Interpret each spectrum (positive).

{"id": 1, "prec_mz": 174.1495, "charge": "1+", "data": [[174.1495,100,"C9H20NO2+ (precursor)"],[128.0711,32],[130.0868,21,"C6H12NO2+ (loss of C3H8)"],[60.0814,19,"C3H10N+"],[70.0656,15,"C4H8N+"],[158.1180,15,"C8H16NO2+ (loss of CH4)"],[100.0760,13,"C5H10NO+ (loss of C4H10O)"],[134.1182,13,"C6H16NO2+ (loss of C3H4)"],[156.0660,12],[159.0768,12],[72.0812,12,"C4H10N+"],[116.0710,11,"C5H10NO2+ (loss of C4H10)"],[87.0443,11,"C4H7O2+ (loss of C5H13N)"],[112.0761,10,"C6H10NO+ (loss of C3H10O)"],[60.0450,8,"C2H6NO+"],[101.0600,8,"C5H9O2+ (loss of C4H11N)"],[86.0967,8,"C5H12N+ (loss of C4H8O2)"],[129.1028,8],[58.0657,7,"C3H8N+"],[118.0867,7,"C5H12NO2+ (loss of C4H8)"],[113.0714,7],[86.0603,7,"C4H8NO+ (loss of C5H12O)"],[84.0448,7,"C4H6NO+ (loss of C5H14O)"],[158.0817,6],[114.0553,6],[88.0760,6,"C4H10NO+ (loss of C5H10O)"],[156.1023,6],[134.0818,5]]}
Annotation: Composition C9H20NO2+; not identified further. Confidence 0.94. RT = 0.4 min

{"id": 2, "prec_mz": 271.1656, "charge": "1+", "data": [[271.1659,100,"C13H23N2O4+ (precursor)"],[127.0395,31,"C6H7O3+"],[198.0924,19],[70.0656,18,"C4H8N+"],[253.1555,17,"C13H21N2O3+ (loss of H2O)"],[158.0929,17],[84.0811,14,"C5H10N+"],[130.0870,11,"C6H12NO2+"],[126.0920,10,"C7H12NO+"],[153.1028,10,"C8H13N2O+"],[116.0711,9,"C5H10NO2+"],[180.1139,8],[72.0813,8,"C4H10N+"],[76.0762,8,"C3H10NO+"],[210.0879,8],[101.0600,8,"C5H9O2+"],[240.0986,7],[111.0445,7,"C6H7O2+"],[86.0968,6,"C5H12N+"],[128.0712,6,"C6H10NO2+"],[254.1023,5],[135.0922,5,"C8H11N2+"],[254.1601,5],[254.1145,5],[156.0659,5,"C7H10NO3+"],[98.0604,5,"C5H8NO+"],[253.1187,5],[100.0760,5,"C5H10NO+"]]}
Annotation: Ion formula probably C13H23N2O4+. This ion alone may not settle the call. Confidence 0.72. RT = 0.5 min

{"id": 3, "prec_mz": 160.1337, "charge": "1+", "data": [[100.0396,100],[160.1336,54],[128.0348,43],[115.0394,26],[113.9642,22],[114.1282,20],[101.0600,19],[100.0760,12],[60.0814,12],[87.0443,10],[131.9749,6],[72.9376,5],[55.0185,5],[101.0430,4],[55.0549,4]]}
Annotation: Ion formula probably C8H18NO2+. Much of the strong signal is not assigned to this ion. RT = 0.5 min

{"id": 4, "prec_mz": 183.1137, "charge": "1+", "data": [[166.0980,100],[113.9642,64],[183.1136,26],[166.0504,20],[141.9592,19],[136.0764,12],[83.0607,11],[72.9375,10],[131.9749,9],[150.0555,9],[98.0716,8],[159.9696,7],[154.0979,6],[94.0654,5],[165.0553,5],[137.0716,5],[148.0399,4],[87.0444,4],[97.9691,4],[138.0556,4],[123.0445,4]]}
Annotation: Ion formula probably C9H15N2O2+. The call may need more than this one scan. Much of the strong signal is not assigned to this ion. RT = 0.5 min

{"id": 5, "prec_mz": 281.1502, "charge": "1+", "data": [[281.1502,100,"C14H21N2O4+ (precursor)"],[101.0601,58,"C5H9O2+"],[120.0813,55,"C8H10N+"],[55.0549,32,"C4H7+"],[163.0870,31,"C9H11N2O+"],[181.0978,31,"C9H13N2O2+"],[150.0780,18],[136.0625,14],[135.0923,12,"C8H11N2+"],[166.0729,11],[83.0495,9,"C5H7O+"],[74.0605,8,"C3H8NO+"],[70.0656,7,"C4H8N+"],[182.0819,7,"C9H12NO3+ (loss of C5H9NO)"],[121.0846,5],[59.0497,4,"C3H7O+"],[136.0764,4,"C8H10NO+"],[84.0811,4,"C5H10N+"],[137.0466,4],[182.1009,3],[164.0903,3],[265.1187,3,"C13H17N2O4+ (loss of CH4)"],[102.0634,3],[165.0552,3,"C9H9O3+"],[152.0713,2,"C8H10NO2+"],[264.1227,2]]}
Annotation: Ion formula probably C14H21N2O4+. This ion alone may not settle the call. Confidence 0.84. RT = 0.5 min

{"id": 6, "prec_mz": 379.2085, "charge": "1+", "data": [[379.2086,100,"C16H31N2O8+ (precursor)"],[118.0867,90,"C5H12NO2+"],[234.1342,64,"C10H20NO5+"],[100.0760,46,"C5H10NO+"],[216.1238,34,"C10H18NO4+"],[120.0813,30,"C8H10N+"],[117.0551,30,"C5H9O3+"],[244.1186,27,"C11H18NO5+"],[101.0601,25,"C5H9O2+"],[166.0868,19,"C9H12NO2+"],[99.0445,16,"C5H7O2+"],[144.1026,14,"C7H14NO2+"],[84.0811,10,"C5H10N+"],[235.1380,9],[86.0967,9,"C5H12N+"],[70.0656,7,"C4H8N+"],[126.0920,7,"C7H12NO+"],[116.0710,7,"C5H10NO2+"],[119.0900,7],[72.0813,6,"C4H10N+"],[180.1026,6,"C10H14NO2+"],[129.1029,6,"C6H13N2O+"],[130.0869,5,"C6H12NO2+"],[185.1041,5],[69.0340,5,"C4H5O+"],[112.0763,5,"C6H10NO+"],[98.0604,5,"C5H8NO+"],[81.0339,4,"C5H5O+"]]}
Annotation: Ion formula probably C16H31N2O8+. Confidence 0.60. RT = 0.5 min

{"id": 7, "prec_mz": 252.1237, "charge": "1+", "data": [[252.1238,100,"C13H18NO4+ (precursor)"],[145.0614,45],[152.0712,31,"C8H10NO2+"],[101.0601,29,"C5H9O2+"],[120.0813,20,"C8H10N+"],[153.1028,18],[55.0549,17,"C4H7+"],[136.0764,16,"C8H10NO+"],[182.0820,14,"C9H12NO3+ (loss of C4H6O)"],[107.0495,13,"C7H7O+"],[236.1290,11],[165.0552,10,"C9H9O3+ (loss of C4H9NO)"],[236.0925,10,"C12H14NO4+ (loss of CH4)"],[99.0556,9],[235.1083,8],[125.0716,7],[235.1197,7],[84.0811,6,"C5H10N+"],[70.0656,6,"C4H8N+"],[146.0649,6],[206.1182,5,"C12H16NO2+ (loss of CH2O2)"],[87.0444,5,"C4H7O2+"],[123.0921,5],[137.0467,5,"C7H7NO2+•"],[83.0495,5,"C5H7O+"],[72.0813,5,"C4H10N+"],[154.0502,5,"C7H8NO3+ (loss of C6H10O)"],[122.0971,5,"C8H12N+"]]}
Annotation: Composition C13H18NO4+; not identified further. Confidence 0.99. RT = 0.5 min

{"id": 8, "prec_mz": 255.1343, "charge": "1+", "data": [[255.1345,100,"C12H19N2O4+ (precursor)"],[238.1186,43],[238.0717,42],[237.1238,37,"C12H17N2O3+ (loss of H2O)"],[195.1138,28,"C10H15N2O2+ (loss of C2H4O2)"],[70.0656,26,"C4H8N+"],[192.0664,20,"C10H10NO3+ (loss of C2H9NO)"],[84.0447,18,"C4H6NO+"],[84.0811,17,"C5H10N+"],[127.0395,17,"C6H7O3+"],[210.1132,17,"C11H16NO3+ (loss of CH3NO)"],[130.0505,15,"C5H8NO3+"],[127.0508,13,"C5H7N2O2+"],[101.0601,12,"C5H9O2+"],[112.0762,12,"C6H10NO+"],[111.0444,12,"C6H7O2+"],[136.0764,12,"C8H10NO+"],[155.0821,12,"C7H11N2O2+"],[210.0768,12,"C10H12NO4+ (loss of C2H7N)"],[238.1079,12,"C12H16NO4+ (loss of NH3)"],[239.1033,11,"C11H15N2O4+ (loss of CH4)"],[126.0555,11,"C6H8NO2+"],[120.0813,10,"C8H10N+"],[137.0716,10,"C7H9N2O+"],[146.0929,10],[112.0873,10],[193.0978,9,"C10H13N2O2+ (loss of C2H6O2)"],[164.0711,9,"C9H10NO2+ (loss of C3H9NO2)"]]}
Annotation: Composition C12H19N2O4+; not identified further. Class: Carboxylic acids and derivatives. A better scan would help confirm this. Confidence 0.90. RT = 0.5 min

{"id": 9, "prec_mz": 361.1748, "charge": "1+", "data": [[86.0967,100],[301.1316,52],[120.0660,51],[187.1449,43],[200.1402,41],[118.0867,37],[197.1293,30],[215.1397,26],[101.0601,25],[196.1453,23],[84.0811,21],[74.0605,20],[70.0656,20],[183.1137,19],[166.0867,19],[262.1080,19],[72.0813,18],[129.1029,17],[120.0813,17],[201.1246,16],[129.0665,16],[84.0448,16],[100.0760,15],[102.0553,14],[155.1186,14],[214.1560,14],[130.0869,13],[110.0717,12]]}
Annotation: By mass alone: 155.1186 C8H15N2O+, 130.0869 C6H12NO2+, 129.1029 C6H13N2O+, 129.0665 C5H9N2O2+, 120.0813 C8H10N+, 120.0660 C4H10NO3+, 118.0867 C5H12NO2+, 110.0717 C5H8N3+, 102.0553 C4H8NO2+, 101.0601 C5H9O2+, 100.0760 C5H10NO+, 86.0967 C5H12N+, 84.0811 C5H10N+, 84.0448 C4H6NO+, 74.0605 C3H8NO+, 72.0813 C4H10N+, 70.0656 C4H8N+. RT = 0.5 min

{"id": 10, "prec_mz": 329.1709, "charge": "1+", "data": [[120.0813,100,"C8H10N+"],[166.0868,93,"C9H12NO2+"],[329.1721,36,"C15H25N2O6+ (precursor)"],[70.0656,32,"C4H8N+"],[116.0711,20,"C5H10NO2+"],[72.0812,13,"C4H10N+"],[84.0812,12,"C5H10N+"],[130.0869,12,"C6H12NO2+"],[86.0968,9,"C5H12N+"],[215.1397,9,"C10H19N2O3+"],[312.1566,9],[147.0481,8],[225.1245,8,"C11H17N2O3+"],[295.1298,7,"C14H19N2O5+ (loss of CH6O)"],[196.1452,7],[146.0931,7],[101.0602,7,"C5H9O2+"],[253.1186,6,"C12H17N2O4+ (loss of C3H8O2)"],[178.0868,6,"C10H12NO2+"],[295.1652,6],[150.0921,6,"C9H12NO+"],[100.0762,5,"C5H10NO+"],[297.1210,5],[200.1293,5,"C10H18NO3+"],[129.1031,5,"C6H13N2O+"],[186.1136,5,"C9H16NO3+"],[212.1043,5],[197.1298,5,"C10H17N2O2+"]]}
Annotation: Ion formula probably C15H25N2O6+. A better scan would help confirm this. Confidence 0.67. RT = 0.5 min

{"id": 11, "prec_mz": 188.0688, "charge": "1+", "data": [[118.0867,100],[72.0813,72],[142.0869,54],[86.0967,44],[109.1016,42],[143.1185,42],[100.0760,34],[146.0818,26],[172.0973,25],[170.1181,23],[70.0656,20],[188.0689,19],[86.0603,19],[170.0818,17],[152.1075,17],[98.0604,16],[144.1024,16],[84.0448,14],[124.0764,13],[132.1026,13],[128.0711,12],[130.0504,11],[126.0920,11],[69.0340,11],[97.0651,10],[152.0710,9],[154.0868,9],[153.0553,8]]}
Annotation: Composition C9H11NNaO2+; not identified further. This ion alone may not settle the call. Much of the strong signal is not assigned to this ion. RT = 0.5 min

{"id": 12, "prec_mz": 197.1295, "charge": "1+", "data": [[197.1294,100,"C10H17N2O2+ (precursor)"],[97.0764,44,"C5H9N2+"],[81.0339,27,"C5H5O+"],[96.0447,10,"C5H6NO+"],[101.0601,10,"C5H9O2+ (loss of C5H8N2)"],[55.0549,7,"C4H7+"],[180.0660,6],[152.0714,4,"C8H10NO2+ (loss of C2H7N)"],[89.0600,3],[131.0609,3,"C8H7N2+ (loss of C2H10O2)"],[83.0494,2,"C5H7O+"],[151.0872,2,"C8H11N2O+ (loss of C2H6O)"],[124.0763,2,"C7H10NO+ (loss of C3H7NO)"],[70.0656,2,"C4H8N+"],[90.0633,2],[178.0869,2],[72.0813,2,"C4H10N+"],[166.0980,2],[179.0821,2],[180.1028,2,"C10H14NO2+ (loss of NH3)"]]}
Annotation: Ion formula probably C10H17N2O2+. Confidence 0.59. RT = 0.5 min

{"id": 13, "prec_mz": 233.1502, "charge": "1+", "data": [[74.0605,100,"C3H8NO+"],[132.1025,32,"C6H14NO2+"],[187.1449,26,"C9H19N2O2+ (loss of CH2O2)"],[86.0967,26,"C5H12N+"],[233.1501,15,"C10H21N2O4+ (precursor)"],[56.0501,9,"C3H6N+"],[215.1397,5,"C10H19N2O3+ (loss of H2O)"],[101.0713,5,"C4H9N2O+"]]}
Annotation: Likely formula C10H20N2O4 ([M+H]+, ion C10H21N2O4+). Class: Carboxylic acids and derivatives. Confidence 0.98. RT = 0.6 min.
Structure candidates for C10H20N2O4 [M+H]+, most likely first: Threonylleucine, CC(C)CC(NC(=O)C(N)C(C)O)C(=O)O (0.30) | Thr-Ile, CCC(C)C(NC(=O)C(N)C(C)O)C(=O)O (0.10) | something else (0.60)

{"id": 14, "prec_mz": 182.0456, "charge": "1+", "data": [[154.0503,100,"C7H8NO3+ (loss of CO)"],[182.0455,96,"C8H8NO4+ (precursor)"],[113.9641,41],[141.9592,13],[155.0536,9],[139.0872,8],[108.0447,6,"C6H6NO+ (loss of C2H2O3)"],[131.9748,5],[72.9375,5],[159.9695,4],[136.0399,4,"C7H6NO2+ (loss of CH2O2)"],[126.0555,4,"C6H8NO2+ (loss of C2O2)"]]}
Annotation: Ion formula probably C8H8NO4+. Confidence 0.50. RT = 0.6 min

{"id": 15, "prec_mz": 282.1341, "charge": "1+", "data": [[118.0867,100,"C5H12NO2+"],[101.0601,49,"C5H9O2+"],[123.0445,43,"C7H7O2+"],[165.0552,28,"C9H9O3+"],[100.0760,10,"C5H10NO+"],[55.0549,9,"C4H7+"],[182.1185,7,"C10H16NO2+"],[123.0796,7],[181.0977,7],[119.0900,6],[282.1335,5,"C14H20NO5+ (precursor)"],[163.0869,5],[110.0717,5]]}
Annotation: Ion formula probably C14H20NO5+. Confidence 0.68. RT = 0.6 min.
Structure candidates for C14H19NO5 [M+H]+, most likely first: CC(C)C(NC(=O)CCc1ccc(O)c(O)c1)C(=O)O (in silico) (0.11) | something else (0.89)

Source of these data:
Species: Homo sapiens
Instrument: Q Exactive
Material form: aqueous
Method: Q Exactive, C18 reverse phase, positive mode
Material: feces
Treatment: vegan diet
Extract: methanol-water (1:1)
Project: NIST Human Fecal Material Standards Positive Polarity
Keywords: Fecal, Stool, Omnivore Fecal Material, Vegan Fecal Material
